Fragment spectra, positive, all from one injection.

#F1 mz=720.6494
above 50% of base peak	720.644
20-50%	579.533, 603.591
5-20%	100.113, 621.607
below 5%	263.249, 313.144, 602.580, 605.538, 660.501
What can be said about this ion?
Candidate ion formulas, none certain: C45H86NO5+ 0.61. Assuming C45H86NO5+: peaks explained: 603.591 C44H75+, 579.533 C37H71O4+. Retention 8.1 min.

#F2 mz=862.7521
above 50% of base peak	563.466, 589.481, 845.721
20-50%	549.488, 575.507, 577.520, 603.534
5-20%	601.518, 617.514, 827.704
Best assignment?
Likely formula C53H96O7 ([M+NH4]+, ion C53H100NO7+). Likely class: Glycerolipids. Retention 9.4 min.
Peak formulas, by exact mass: 845.721 C53H97O7+ (loss of NH3); 617.514 C39H69O5+; 603.534 C39H71O4+; 601.518 C39H69O4+; 589.481 C37H65O5+; 577.520 C37H69O4+; 575.507 C37H67O4+; 563.466 C35H63O5+; 549.488 C35H65O4+

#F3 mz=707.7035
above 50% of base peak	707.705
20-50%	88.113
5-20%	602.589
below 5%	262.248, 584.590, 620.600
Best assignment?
By mass alone: 88.113 C5H14N+. Candidate ion formulas, none certain: C45H91N2O3+ 0.18. Retention 8.0 min.

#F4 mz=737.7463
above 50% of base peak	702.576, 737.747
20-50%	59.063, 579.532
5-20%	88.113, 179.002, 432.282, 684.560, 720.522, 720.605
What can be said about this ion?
By mass alone: 88.113 C5H14N+. Retention 8.7 min.

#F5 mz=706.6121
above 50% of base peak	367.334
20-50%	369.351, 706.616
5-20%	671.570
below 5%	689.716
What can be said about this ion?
[M+NH4]+ of CE 20:4;O, C47H76O3. This scan alone may not settle the call. Retention 9.2 min.
Peak formulas, by exact mass: 706.616 precursor; 369.351 C27H45+; 367.334 C27H43+

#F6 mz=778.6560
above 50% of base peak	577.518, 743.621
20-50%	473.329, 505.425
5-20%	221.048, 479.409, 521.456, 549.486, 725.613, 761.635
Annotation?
Neutral losses: NH3 to 761.635, H2O + NH3 to 743.621. Retention 9.7 min.

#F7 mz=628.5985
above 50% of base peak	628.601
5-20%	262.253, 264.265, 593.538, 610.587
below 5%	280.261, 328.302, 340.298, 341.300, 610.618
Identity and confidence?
Ion formula C42H78NO2+; adduct and structure open. This scan alone may not settle the call. Retention 8.1 min.

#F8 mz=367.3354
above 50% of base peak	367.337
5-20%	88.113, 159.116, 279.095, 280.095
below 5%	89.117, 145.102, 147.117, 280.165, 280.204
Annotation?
Tentative composition C27H43+. This scan alone may not settle the call. Retention 9.7 min.

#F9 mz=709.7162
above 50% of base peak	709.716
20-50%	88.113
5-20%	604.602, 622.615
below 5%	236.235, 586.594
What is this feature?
By mass alone: 88.113 C5H14N+. Candidate ion formulas, none certain: C45H93N2O3+ 0.13. Retention 8.5 min.

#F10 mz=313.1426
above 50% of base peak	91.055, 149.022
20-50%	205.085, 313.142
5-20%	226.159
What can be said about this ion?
Ion formula C19H21O4+; adduct and structure open. Likely class: Benzene and substituted derivatives. This scan alone may not settle the call. Retention 8.1 min.
Peak formulas, by exact mass: 313.142 precursor; 205.085 C12H13O3+; 91.055 C7H7+

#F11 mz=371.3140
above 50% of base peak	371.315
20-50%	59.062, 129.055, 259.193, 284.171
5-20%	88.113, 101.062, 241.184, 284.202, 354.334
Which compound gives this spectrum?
Ion formula C22H43O4+; adduct and structure open. This scan alone may not settle the call. Retention 8.6 min.

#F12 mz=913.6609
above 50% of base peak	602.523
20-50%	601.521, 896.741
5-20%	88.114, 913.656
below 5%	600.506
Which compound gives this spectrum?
Tentative composition C57H94KO6+. Retention 9.7 min.
Peak formulas, by exact mass: 602.523 C41H71K+•; 601.521 C39H69O4+

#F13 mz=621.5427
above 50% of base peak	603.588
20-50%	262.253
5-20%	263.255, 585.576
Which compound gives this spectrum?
Tentative composition C39H73O5+. Some main peaks are unassigned, so the spectrum may be mixed. Retention 8.1 min.

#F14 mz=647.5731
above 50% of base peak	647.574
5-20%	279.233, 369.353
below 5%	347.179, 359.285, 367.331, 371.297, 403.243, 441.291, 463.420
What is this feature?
Likely the lipid CE 18:3 (C45H74O2, [M+H]+). Retention 9.3 min.
Peak formulas, by exact mass: 647.574 precursor; 371.297 C25H39O2+; 369.353 C27H45+; 279.233 C18H31O2+

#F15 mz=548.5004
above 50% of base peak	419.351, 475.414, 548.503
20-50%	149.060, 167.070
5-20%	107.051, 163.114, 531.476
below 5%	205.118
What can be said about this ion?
Likely Irganox 1076, CCCCCCCCCCCCCCCCCCOC(=O)CCc1cc(C(C)(C)C)c(O)c(C(C)(C)C)c1 or a close isomer (C35H62O3, [M+NH4]+). Likely class: Fatty Acyls. Retention 9.5 min.
Peak formulas, by exact mass: 548.503 precursor; 531.476 C35H63O3+ (loss of NH3); 475.414 C31H55O3+ (loss of C4H11N); 419.351 C27H47O3+; 167.070 C9H11O3+; 149.060 C9H9O2+
Structure candidates for C35H62O3 [M+NH4]+, most likely first: Irganox 1076, CCCCCCCCCCCCCCCCCCOC(=O)CCc1cc(C(C)(C)C)c(O)c(C(C)(C)C)c1 (0.39); octadecyl 3-(2,3-ditert-butyl-4-hydroxyphenyl)propanoate, CCCCCCCCCCCCCCCCCCOC(=O)CCc1ccc(O)c(C(C)(C)C)c1C(C)(C)C (0.03); something else (0.58)

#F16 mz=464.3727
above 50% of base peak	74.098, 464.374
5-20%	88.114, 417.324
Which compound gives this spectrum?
Tentative composition C28H50NO4+. This scan alone may not settle the call. Retention 8.9 min.

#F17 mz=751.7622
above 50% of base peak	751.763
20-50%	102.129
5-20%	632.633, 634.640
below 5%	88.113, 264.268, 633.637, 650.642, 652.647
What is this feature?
By mass alone: 102.129 C6H16N+. Candidate ion formulas, none certain: C48H99N2O3+ 0.16. Retention 8.9 min.

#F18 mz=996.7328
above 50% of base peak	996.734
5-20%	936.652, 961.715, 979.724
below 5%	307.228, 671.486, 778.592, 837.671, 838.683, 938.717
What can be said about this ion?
Ion formula C54H103NNaO13+; adduct and structure open. Likely class: Sphingolipids. Another ion of the same compound would help confirm this. Retention 8.1 min.
Peak formulas, by exact mass: 996.734 precursor; 838.683 C49H92NO9+; 837.671 C46H93O12+; 307.228 C19H31O3+

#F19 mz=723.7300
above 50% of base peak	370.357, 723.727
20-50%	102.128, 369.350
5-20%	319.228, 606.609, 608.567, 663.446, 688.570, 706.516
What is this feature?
By mass alone: 102.128 C6H16N+. Candidate ion formulas, none certain: C46H95N2O3+ 0.17. Retention 8.5 min.

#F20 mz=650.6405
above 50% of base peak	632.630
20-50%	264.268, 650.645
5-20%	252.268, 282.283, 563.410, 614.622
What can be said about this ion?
Ion formula C42H84NO3+; adduct and structure open. This scan alone may not settle the call. Retention 8.4 min.

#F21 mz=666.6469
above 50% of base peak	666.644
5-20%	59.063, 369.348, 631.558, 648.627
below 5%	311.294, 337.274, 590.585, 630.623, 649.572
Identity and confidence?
Reads as inorganic or metal-containing ion. This scan alone may not settle the call. Retention 8.2 min.

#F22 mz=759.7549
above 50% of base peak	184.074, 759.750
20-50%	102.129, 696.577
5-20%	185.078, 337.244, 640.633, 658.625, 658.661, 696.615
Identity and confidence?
By mass alone: 102.129 C6H16N+. Retention 9.3 min.

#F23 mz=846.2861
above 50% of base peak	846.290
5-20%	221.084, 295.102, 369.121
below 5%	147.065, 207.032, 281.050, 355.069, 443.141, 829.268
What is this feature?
Reads as siloxane background ion. Retention 9.4 min.

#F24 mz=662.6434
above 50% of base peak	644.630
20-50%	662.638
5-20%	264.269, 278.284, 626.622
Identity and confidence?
Ion formula C43H84NO3+; adduct and structure open. Retention 8.6 min.

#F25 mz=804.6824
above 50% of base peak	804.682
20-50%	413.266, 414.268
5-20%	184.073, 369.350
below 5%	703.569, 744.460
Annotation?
Tentative composition C46H95NO7P+. Likely class: Glycerophospholipids. This scan alone may not settle the call. Retention 8.5 min.
Peak formulas, by exact mass: 804.682 precursor; 703.569 C40H80O7P+; 413.266 C19H42O7P+; 369.350 C27H45+; 184.073 C5H15NO4P+

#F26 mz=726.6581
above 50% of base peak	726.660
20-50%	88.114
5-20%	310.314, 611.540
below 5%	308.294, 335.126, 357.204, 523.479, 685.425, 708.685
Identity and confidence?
Tentative composition C44H88NO6+. This scan alone may not settle the call. Retention 8.7 min.

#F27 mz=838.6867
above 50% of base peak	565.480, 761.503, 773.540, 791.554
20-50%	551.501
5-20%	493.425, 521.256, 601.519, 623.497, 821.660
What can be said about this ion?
Tentative composition C53H92NO6+. Retention 9.5 min.

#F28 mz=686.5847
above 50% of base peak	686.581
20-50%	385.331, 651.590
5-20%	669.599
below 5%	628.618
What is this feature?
Ion formula C42H81KNO3+; adduct and structure open. Another ion of the same compound would help confirm this. Retention 8.5 min.

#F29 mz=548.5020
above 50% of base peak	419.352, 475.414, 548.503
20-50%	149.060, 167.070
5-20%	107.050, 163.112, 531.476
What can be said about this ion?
Likely Irganox 1076, CCCCCCCCCCCCCCCCCCOC(=O)CCc1cc(C(C)(C)C)c(O)c(C(C)(C)C)c1 or a close isomer (C35H62O3, [M+NH4]+). Likely class: Fatty Acyls. Retention 8.2 min.
Peak formulas, by exact mass: 548.503 precursor; 531.476 C35H63O3+ (loss of NH3); 475.414 C31H55O3+ (loss of C4H11N); 419.352 C27H47O3+; 167.070 C9H11O3+; 163.112 C11H15O+; 149.060 C9H9O2+; 107.050 C7H7O+
Structure candidates for C35H62O3 [M+NH4]+, most likely first: Irganox 1076, CCCCCCCCCCCCCCCCCCOC(=O)CCc1cc(C(C)(C)C)c(O)c(C(C)(C)C)c1 (0.39); octadecyl 3-(2,3-ditert-butyl-4-hydroxyphenyl)propanoate, CCCCCCCCCCCCCCCCCCOC(=O)CCc1ccc(O)c(C(C)(C)C)c1C(C)(C)C (0.03); something else (0.58)

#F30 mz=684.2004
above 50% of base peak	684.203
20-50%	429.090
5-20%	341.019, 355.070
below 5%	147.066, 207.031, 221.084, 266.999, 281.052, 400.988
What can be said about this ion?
Reads as siloxane background ion. Retention 8.0 min.

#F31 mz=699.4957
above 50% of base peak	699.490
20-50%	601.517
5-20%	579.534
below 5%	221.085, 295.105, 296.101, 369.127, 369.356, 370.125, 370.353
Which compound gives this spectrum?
Likely the lipid PA 34:0 (C37H73O8P, [M+Na]+). Retention 8.6 min.
Peak formulas, by exact mass: 699.490 precursor; 601.517 C37H70NaO4+ (loss of H3PO4); 579.534 C35H72NaO4+

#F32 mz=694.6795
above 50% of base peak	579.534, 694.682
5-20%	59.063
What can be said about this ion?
Reads as inorganic or metal-containing ion. Retention 8.6 min.

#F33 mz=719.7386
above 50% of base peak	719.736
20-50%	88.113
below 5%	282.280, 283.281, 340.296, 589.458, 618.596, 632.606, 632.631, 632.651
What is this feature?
By mass alone: 88.113 C5H14N+. Candidate ion formulas, none certain: C47H95N2O2+ 0.27. Retention 8.6 min.

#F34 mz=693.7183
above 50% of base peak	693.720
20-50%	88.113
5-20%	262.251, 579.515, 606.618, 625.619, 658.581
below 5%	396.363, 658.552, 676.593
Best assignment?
Reads as inorganic or metal-containing ion. This scan alone may not settle the call. Retention 8.6 min.

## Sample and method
Species: Homo sapiens
Treatment: rest
Clinical group: scleroderma, low risk of PAH
Material: plasma
Method: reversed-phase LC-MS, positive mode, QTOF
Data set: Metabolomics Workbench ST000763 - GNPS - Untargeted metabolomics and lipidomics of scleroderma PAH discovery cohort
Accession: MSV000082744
